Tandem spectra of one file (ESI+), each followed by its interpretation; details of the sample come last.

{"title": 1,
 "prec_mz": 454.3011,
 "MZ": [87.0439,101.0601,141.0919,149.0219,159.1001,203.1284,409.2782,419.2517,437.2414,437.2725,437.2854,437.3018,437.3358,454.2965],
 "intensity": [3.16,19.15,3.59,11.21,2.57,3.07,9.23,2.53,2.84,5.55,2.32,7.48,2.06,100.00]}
Losses from the precursor: CH3NO to 409.2782. Small ions: 141.0919 C8H13O2+, 87.0439 C4H7O2+. No formula scored well. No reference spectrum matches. It comes off at 2.6 min.

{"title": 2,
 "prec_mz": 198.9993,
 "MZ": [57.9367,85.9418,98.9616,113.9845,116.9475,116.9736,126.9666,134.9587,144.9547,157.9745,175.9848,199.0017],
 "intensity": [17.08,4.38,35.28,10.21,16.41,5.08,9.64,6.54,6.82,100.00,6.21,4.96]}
Likely inorganic or metal-containing ion. It comes off at 2.7 min.

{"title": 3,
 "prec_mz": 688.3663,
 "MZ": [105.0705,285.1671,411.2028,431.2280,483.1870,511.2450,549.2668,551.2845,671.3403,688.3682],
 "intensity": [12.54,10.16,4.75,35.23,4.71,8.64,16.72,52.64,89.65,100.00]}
Losses from the precursor: NH3 to 671.3403. Small ions: 105.0705 C8H9+. Candidate ion formulas, none certain: C35H55NNaO11+ (score 0.25, explains 97%). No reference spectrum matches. It comes off at 3.7 min.

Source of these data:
Sample origin: Homo sapiens
Sample: method: positive mode; run type: standard; material: lipid standards
Title: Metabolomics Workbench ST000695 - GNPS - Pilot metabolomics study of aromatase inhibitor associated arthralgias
Tags: Metabolomics Workbench, ST000695, MS analysis
